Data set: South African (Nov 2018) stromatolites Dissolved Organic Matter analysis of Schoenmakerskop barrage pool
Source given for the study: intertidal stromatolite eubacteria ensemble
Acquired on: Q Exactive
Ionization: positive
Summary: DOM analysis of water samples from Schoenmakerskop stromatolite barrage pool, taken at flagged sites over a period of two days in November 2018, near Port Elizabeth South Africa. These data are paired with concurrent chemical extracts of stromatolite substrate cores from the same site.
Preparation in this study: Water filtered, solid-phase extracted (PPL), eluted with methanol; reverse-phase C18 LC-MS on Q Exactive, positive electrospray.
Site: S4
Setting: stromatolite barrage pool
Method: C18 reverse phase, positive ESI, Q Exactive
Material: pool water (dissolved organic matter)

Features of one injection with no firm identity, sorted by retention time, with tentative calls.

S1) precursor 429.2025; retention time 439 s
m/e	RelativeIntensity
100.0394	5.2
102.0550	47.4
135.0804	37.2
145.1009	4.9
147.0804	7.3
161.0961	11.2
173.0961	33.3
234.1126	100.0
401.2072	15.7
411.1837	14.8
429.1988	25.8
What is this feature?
Precursor loses CO to 401.2072. Assigned ions: 234.1126 C13H16NO3+, 102.0550 C4H8NO2+. Ion C23H29N2O6+, likely [M+H]+ of C23H28N2O6; structure open.
Structure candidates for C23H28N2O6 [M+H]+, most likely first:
  CC(C)(c1ccc(OCC(O)CNC=O)cc1)c1ccc(OCC2CNC(=O)O2)cc1 (in silico) 0.15
  not listed 0.85

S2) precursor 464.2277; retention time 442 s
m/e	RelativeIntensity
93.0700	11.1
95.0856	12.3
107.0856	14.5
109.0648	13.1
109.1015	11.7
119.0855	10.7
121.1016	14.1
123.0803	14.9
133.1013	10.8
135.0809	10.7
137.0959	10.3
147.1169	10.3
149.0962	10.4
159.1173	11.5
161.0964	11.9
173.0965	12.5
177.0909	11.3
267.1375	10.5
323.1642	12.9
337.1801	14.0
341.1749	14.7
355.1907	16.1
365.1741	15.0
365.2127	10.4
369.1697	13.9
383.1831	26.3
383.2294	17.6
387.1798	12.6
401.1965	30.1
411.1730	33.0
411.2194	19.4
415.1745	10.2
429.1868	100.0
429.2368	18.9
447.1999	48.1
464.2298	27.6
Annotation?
Precursor loses NH3 to 447.1999. Main product ions: 447.1999 C24H31O8+, 401.1965 C23H29O6+. Ion C24H34NO8+, likely [M+NH4]+ of C24H30O8; structure open.

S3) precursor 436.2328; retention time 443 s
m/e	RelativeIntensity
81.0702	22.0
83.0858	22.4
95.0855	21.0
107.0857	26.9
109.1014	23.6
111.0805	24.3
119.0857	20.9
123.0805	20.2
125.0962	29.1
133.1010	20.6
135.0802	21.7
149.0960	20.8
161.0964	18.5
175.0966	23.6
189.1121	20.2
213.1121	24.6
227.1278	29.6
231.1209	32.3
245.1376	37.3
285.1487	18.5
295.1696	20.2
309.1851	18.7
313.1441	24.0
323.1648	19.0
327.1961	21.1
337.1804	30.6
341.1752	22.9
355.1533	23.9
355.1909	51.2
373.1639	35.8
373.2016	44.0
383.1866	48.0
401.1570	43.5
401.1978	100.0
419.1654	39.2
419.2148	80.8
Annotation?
Peaks explained: 383.1866 C23H27O5+, 355.1909 C22H27O4+. Ion C23H34NO7+, likely [M+NH4]+ of C23H30O7; structure open.

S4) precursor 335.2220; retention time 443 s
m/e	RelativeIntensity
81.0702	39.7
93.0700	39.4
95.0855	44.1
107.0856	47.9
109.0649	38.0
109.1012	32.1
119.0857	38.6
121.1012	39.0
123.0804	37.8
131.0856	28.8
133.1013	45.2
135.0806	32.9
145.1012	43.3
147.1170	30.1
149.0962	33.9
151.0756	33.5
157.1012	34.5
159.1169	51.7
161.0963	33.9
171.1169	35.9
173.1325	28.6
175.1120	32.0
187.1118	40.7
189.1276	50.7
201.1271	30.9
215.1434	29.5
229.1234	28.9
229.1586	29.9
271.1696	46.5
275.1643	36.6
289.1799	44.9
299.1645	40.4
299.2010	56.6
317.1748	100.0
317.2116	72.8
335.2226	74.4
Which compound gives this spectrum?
Precursor loses H2O to 317.2116, 2 H2O to 299.2010, C2H6O to 289.1799. Peaks explained: 317.2116 C20H29O3+, 299.2010 C20H27O2+, 271.1696 C18H23O2+, 189.1276 C13H17O+, 159.1169 C12H15+, 107.0856 C8H11+. The ion is C20H31O4+.

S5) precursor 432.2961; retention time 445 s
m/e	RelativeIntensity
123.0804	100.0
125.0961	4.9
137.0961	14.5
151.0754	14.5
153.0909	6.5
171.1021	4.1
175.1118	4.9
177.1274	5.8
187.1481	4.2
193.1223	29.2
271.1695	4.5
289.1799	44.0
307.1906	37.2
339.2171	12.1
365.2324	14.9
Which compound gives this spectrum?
Assigned ions: 365.2324 C21H33O5+, 193.1223 C12H17O2+, 123.0804 C8H11O+. Ion C22H42NO7+, likely [M+NH4]+ of C22H38O7; structure open.
Structure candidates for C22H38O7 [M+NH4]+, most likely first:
  CCC1OC(=O)C(C)C(=O)C(C)CC(C)(OC)CC(C)C(=O)C(C)C(O)C1(C)O 0.11
  COC1C(C)CC2(CO2)C(=O)C(C)C(O)C(C)C(C)OC(=O)C(C)C(OC)C1C 0.05
  CCC1OC(=O)C(C)C(O)C(C)C2OC3(OC1(C)C(O)C3C)C(C)CC2(C)OC 0.04
  not listed 0.80

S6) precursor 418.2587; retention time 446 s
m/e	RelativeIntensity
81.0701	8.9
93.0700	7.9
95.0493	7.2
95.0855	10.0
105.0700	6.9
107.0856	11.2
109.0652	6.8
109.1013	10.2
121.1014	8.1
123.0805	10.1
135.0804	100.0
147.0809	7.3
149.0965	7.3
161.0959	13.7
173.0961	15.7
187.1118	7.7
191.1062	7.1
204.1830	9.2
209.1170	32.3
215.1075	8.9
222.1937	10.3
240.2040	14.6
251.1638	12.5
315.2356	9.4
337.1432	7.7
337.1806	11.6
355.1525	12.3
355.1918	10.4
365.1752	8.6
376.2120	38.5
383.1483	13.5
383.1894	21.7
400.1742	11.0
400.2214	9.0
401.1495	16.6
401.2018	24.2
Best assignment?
Precursor loses C3H6 to 376.2120. Fragments with one fitting formula: 149.0965 C10H13O+, 135.0804 C9H11O+, 123.0805 C8H11O+, 109.1013 C8H13+, 107.0856 C8H11+, 95.0855 C7H11+, 93.0700 C7H9+, 81.0701 C6H9+. Formula candidates: C24H36NO5+ (score 0.27, explains 59%).

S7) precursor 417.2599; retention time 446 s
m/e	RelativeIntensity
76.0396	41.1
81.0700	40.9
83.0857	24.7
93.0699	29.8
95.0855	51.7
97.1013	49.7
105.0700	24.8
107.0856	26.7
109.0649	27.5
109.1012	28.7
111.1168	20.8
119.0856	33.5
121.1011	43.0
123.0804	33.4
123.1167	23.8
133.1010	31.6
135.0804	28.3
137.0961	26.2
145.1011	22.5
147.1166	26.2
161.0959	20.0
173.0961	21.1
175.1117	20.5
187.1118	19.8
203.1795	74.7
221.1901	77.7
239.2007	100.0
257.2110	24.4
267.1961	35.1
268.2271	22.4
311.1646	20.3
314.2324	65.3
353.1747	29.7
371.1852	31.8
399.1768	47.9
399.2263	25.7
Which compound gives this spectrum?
Fragments with one fitting formula: 133.1010 C10H13+, 123.0804 C8H11O+, 119.0856 C9H11+, 97.1013 C7H13+, 95.0855 C7H11+, 93.0699 C7H9+, 81.0700 C6H9+, 76.0396 C2H6NO2+. Formula candidates: C20H37N2O7+ (score 0.39, explains 86%).

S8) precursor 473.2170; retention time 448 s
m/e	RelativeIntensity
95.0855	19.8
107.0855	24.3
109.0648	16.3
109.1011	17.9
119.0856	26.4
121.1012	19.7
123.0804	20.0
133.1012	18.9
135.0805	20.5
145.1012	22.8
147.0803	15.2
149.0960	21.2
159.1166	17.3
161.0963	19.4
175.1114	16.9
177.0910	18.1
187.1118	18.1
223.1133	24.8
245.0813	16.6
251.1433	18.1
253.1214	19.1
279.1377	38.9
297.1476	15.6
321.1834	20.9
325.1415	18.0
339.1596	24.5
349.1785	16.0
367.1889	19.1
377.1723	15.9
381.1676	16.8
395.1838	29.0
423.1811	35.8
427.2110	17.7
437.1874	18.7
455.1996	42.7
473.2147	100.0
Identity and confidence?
Precursor loses CH2O2 to 427.2110. Assigned ions: 423.1811 C25H27O6+, 395.1838 C24H27O5+, 339.1596 C21H23O4+, 279.1377 C19H19O2+, 119.0856 C9H11+, 107.0855 C8H11+. The ion is C26H33O8+.

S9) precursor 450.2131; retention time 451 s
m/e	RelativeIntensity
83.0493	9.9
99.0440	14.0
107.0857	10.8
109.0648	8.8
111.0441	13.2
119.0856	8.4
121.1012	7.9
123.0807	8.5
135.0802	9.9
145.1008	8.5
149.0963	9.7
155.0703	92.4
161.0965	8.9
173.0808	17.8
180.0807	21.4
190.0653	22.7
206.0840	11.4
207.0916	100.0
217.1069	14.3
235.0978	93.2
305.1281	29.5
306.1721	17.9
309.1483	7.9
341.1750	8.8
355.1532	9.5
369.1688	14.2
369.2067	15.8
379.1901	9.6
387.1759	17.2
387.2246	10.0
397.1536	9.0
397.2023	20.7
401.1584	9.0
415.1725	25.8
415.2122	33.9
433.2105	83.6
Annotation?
Tentative composition C23H32NO8+. This scan alone may not settle the call.

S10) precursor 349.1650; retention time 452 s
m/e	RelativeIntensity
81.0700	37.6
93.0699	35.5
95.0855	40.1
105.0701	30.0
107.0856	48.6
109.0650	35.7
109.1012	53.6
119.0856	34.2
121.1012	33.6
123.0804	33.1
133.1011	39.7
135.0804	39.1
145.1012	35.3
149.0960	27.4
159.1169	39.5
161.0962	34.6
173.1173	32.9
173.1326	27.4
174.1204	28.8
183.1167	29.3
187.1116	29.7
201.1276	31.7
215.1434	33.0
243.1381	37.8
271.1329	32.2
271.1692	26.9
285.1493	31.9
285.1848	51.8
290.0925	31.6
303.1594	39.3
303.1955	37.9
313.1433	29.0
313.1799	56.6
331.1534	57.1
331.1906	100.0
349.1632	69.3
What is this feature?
Precursor loses H2O to 331.1534, CH2O2 to 303.1594, CH2O2 + H2O to 285.1493, C6H10O5 to 187.1116. Assigned ions: 331.1534 C19H23O5+, 109.1012 C8H13+. The ion is C19H25O6+.

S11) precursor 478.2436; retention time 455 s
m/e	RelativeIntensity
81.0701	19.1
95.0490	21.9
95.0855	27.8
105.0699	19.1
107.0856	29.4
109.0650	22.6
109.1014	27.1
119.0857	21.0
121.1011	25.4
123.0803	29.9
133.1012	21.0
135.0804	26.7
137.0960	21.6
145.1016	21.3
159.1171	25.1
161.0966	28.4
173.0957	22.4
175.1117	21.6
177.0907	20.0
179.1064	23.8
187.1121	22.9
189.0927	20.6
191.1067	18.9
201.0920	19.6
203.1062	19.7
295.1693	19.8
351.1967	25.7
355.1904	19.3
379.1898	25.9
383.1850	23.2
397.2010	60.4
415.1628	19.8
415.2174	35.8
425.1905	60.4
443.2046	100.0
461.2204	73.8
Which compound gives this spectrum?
Fragment formulas: 397.2010 C24H29O5+, 161.0966 C11H13O+, 123.0803 C8H11O+, 109.1014 C8H13+, 107.0856 C8H11+, 95.0855 C7H11+. Ion C25H36NO8+, likely [M+NH4]+ of C25H32O8; structure open.

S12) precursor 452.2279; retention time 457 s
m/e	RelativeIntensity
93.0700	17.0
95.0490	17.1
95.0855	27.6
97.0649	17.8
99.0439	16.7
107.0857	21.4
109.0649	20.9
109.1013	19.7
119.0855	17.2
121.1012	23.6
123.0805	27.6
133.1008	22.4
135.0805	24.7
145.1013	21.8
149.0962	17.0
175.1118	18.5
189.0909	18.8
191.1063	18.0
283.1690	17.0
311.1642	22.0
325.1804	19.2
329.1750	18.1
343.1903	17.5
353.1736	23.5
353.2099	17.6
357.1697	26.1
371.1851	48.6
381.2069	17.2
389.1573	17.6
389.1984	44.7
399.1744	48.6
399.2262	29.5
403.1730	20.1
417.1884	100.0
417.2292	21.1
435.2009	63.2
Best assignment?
Precursor loses NH3 to 435.2009. Fragments: 435.2009 C23H31O8+, 371.1851 C22H27O5+. The ion is C23H34NO8+.

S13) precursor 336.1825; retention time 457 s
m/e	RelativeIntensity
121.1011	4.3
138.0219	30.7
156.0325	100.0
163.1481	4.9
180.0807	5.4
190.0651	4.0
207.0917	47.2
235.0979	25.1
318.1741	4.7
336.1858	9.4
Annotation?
Tentatively N-[[4-[2-(2H-tetrazol-5-yl)phenyl]phenyl]methyl]pentanamide, CCCCC(=O)NCc1ccc(-c2ccccc2-c2nn[nH]n2)cc1 (C19H21N5O, [M+H]+). Likely class: Benzene and substituted derivatives. This scan alone may not settle the call.
Structure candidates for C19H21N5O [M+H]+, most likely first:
  N-[[4-[2-(2H-tetrazol-5-yl)phenyl]phenyl]methyl]pentanamide, CCCCC(=O)NCc1ccc(-c2ccccc2-c2nn[nH]n2)cc1 0.69
  not listed 0.31

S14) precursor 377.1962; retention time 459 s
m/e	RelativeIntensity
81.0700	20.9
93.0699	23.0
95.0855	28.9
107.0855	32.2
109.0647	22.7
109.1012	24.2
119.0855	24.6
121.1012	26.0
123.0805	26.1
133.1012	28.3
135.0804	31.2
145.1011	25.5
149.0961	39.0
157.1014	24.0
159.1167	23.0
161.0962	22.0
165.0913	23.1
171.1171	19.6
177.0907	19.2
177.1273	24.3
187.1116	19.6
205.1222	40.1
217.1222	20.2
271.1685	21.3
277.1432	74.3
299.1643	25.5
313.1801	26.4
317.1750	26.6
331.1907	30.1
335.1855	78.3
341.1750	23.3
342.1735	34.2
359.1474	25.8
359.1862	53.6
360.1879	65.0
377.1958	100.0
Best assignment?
Precursor loses H2O to 359.1862, C2H2O to 335.1855, CH2O2 to 331.1907, C2H4O2 to 317.1750. Fragment formulas: 335.1855 C19H27O5+, 277.1432 C16H21O4+. Ion C21H29O6+, likely [M+H]+ of C21H28O6; structure open.

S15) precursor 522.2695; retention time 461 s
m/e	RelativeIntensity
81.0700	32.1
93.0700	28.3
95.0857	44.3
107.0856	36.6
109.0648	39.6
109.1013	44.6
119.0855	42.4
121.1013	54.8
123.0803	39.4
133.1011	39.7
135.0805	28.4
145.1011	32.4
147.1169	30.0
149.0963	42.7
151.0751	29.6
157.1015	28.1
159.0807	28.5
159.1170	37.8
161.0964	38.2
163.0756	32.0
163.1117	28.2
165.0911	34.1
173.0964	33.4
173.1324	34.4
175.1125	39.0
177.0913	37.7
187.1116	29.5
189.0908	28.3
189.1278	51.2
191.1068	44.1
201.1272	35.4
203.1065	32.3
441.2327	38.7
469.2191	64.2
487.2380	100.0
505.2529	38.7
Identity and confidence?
Peaks explained: 191.1068 C12H15O2+, 189.1278 C13H17O+, 109.1013 C8H13+, 95.0857 C7H11+. Ion C27H40NO9+, likely [M+NH4]+ of C27H36O9; structure open.

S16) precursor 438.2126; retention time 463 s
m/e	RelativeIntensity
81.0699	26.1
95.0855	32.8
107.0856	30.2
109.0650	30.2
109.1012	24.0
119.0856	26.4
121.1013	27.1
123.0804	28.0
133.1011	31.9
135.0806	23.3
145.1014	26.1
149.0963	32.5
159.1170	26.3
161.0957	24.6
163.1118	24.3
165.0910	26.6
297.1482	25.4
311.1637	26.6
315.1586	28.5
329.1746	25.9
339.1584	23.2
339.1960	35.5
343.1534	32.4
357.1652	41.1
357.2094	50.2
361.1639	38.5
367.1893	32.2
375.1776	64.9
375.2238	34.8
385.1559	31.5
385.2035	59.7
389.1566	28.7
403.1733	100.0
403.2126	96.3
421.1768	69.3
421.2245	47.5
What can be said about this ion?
Fragments with one fitting formula: 159.1170 C12H15+, 149.0963 C10H13O+, 133.1011 C10H13+, 123.0804 C8H11O+, 119.0856 C9H11+, 109.0650 C7H9O+, 107.0856 C8H11+, 95.0855 C7H11+.
